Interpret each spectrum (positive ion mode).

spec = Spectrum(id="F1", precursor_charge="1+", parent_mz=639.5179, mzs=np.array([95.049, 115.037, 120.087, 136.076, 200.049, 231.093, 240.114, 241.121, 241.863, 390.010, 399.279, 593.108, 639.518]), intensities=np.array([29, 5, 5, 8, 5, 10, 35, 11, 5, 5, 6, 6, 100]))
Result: Low-mass fragments fit 136.076 C8H10NO+, 95.049 C6H7O+. Often a marker: 136.076 (tyrosine immonium); isomers are possible. Observed at 607 s.

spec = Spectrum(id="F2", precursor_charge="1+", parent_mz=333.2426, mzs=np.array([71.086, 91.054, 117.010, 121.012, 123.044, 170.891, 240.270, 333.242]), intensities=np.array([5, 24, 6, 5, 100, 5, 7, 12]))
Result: Ion formula probably C21H33O3+. Observed at 430 s.
Structure candidates for C21H32O3 [M+H]+, most likely first: CC1(C)CCCC2(C)C1CCC(C)(O)C2Cc1ccc(O)c(O)c1 11%; CC1(C)CCCC2(C)C1CCC(C)(O)C2Cc1cc(O)ccc1O 4%; not listed 85%
Fragment ions: 71.086 = C5H11+; 91.054 = C7H7+; 123.044 = C7H7O2+; 333.242 = precursor

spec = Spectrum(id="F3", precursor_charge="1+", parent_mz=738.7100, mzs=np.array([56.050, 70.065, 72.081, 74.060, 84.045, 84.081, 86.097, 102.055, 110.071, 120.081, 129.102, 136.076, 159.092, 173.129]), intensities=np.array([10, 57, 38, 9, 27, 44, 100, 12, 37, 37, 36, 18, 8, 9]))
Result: Ranked ion formulas (unconfirmed): C50H92NO2+ 0.27. Low-mass fragments fit 173.129 C8H17N2O2+, 159.092 C10H11N2+, 136.076 C8H10NO+, 129.102 C6H13N2O+, 120.081 C8H10N+, 110.071 C5H8N3+, 102.055 C4H8NO2+, 86.097 C5H12N+, 84.081 C5H10N+, 84.045 C4H6NO+, 74.060 C3H8NO+, 72.081 C4H10N+, 70.065 C4H8N+, 56.050 C3H6N+. Often a marker: 136.076 (tyrosine immonium), 120.081 (phenylalanine immonium), 110.071 (histidine immonium); isomers are possible. Observed at 253 s.

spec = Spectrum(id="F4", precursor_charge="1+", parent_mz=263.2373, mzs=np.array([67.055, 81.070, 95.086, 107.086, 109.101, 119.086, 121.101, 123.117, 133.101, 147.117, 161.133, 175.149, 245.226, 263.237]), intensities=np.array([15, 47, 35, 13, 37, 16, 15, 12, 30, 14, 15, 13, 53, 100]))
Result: Ion formula C18H31O+; adduct and structure open. Class: Fatty Acyls. Observed at 747 s.
Fragment ions: 67.055 = C5H7+; 81.070 = C6H9+; 95.086 = C7H11+; 107.086 = C8H11+; 109.101 = C8H13+; 119.086 = C9H11+; 121.101 = C9H13+; 123.117 = C9H15+; 133.101 = C10H13+; 147.117 = C11H15+; 161.133 = C12H17+; 175.149 = C13H19+ loss of C5H12O; 245.226 = C18H29+ loss of H2O; 263.237 = precursor

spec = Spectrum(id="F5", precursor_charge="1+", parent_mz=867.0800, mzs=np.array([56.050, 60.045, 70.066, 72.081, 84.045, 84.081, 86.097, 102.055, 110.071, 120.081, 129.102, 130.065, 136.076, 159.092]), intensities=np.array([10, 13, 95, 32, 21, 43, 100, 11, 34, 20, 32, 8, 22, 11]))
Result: Low-mass fragments fit 159.092 C10H11N2+, 136.076 C8H10NO+, 130.065 C9H8N+, 129.102 C6H13N2O+, 120.081 C8H10N+, 110.071 C5H8N3+, 102.055 C4H8NO2+, 86.097 C5H12N+, 84.081 C5H10N+, 84.045 C4H6NO+, 72.081 C4H10N+, 70.066 C4H8N+, 60.045 C2H6NO+, 56.050 C3H6N+. Often a marker: 136.076 (tyrosine immonium), 120.081 (phenylalanine immonium), 110.071 (histidine immonium); isomers are possible. Observed at 262 s.

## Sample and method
Species: Mus musculus
MS platform: Q Exactive
Preparation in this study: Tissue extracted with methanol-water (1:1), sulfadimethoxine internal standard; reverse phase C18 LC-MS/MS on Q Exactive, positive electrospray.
This injection: method: reverse phase C18, positive ESI, Q Exactive; extract: methanol-water (1:1)
Study: ABX 3D Mouse Plates 1-16
